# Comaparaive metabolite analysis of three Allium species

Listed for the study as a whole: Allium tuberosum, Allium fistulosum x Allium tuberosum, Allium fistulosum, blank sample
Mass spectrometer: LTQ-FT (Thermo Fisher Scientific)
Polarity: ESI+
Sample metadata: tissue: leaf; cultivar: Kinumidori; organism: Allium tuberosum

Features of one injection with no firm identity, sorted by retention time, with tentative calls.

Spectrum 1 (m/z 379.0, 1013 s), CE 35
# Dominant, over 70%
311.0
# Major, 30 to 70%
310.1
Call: Reads as inorganic or metal-containing ion. This scan alone may not settle the call.

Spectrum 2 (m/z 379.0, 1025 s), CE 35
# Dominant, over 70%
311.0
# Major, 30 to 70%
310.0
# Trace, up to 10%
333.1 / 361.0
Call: Reads as inorganic or metal-containing ion. This scan alone may not settle the call.

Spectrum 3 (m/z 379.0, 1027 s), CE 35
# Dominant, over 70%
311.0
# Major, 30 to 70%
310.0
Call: Reads as inorganic or metal-containing ion.

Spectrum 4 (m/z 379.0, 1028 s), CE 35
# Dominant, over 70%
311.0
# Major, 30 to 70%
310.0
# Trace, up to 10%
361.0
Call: Reads as inorganic or metal-containing ion. This scan alone may not settle the call.

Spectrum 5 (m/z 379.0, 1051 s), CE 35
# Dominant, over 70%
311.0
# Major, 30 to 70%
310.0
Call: Reads as inorganic or metal-containing ion.

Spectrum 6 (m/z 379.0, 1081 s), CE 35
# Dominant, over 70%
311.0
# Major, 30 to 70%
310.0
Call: Reads as inorganic or metal-containing ion. This scan alone may not settle the call.

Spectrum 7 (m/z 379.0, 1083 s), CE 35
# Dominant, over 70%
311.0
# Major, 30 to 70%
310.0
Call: Reads as inorganic or metal-containing ion. This scan alone may not settle the call.

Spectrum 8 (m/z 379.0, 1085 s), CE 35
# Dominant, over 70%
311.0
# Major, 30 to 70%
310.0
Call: Reads as inorganic or metal-containing ion. This scan alone may not settle the call.

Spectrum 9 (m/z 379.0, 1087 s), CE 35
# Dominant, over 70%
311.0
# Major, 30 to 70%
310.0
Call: Reads as inorganic or metal-containing ion. This scan alone may not settle the call.

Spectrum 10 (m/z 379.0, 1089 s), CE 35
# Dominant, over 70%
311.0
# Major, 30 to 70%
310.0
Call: Reads as inorganic or metal-containing ion.

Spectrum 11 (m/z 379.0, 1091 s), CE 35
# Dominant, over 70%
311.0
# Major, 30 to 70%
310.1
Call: Reads as inorganic or metal-containing ion. This scan alone may not settle the call.

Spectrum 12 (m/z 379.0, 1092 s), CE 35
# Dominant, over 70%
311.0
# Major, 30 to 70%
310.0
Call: Reads as inorganic or metal-containing ion. This scan alone may not settle the call.

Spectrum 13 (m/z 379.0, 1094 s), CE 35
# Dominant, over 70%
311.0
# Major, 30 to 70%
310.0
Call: Reads as inorganic or metal-containing ion. This scan alone may not settle the call.

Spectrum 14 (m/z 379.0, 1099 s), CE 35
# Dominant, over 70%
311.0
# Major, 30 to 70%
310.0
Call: Reads as inorganic or metal-containing ion. This scan alone may not settle the call.

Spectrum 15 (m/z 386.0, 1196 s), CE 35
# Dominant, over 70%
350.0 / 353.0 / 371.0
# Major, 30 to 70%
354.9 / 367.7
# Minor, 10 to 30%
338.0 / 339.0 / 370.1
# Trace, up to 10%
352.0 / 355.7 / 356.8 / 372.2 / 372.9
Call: Reads as inorganic or metal-containing ion.
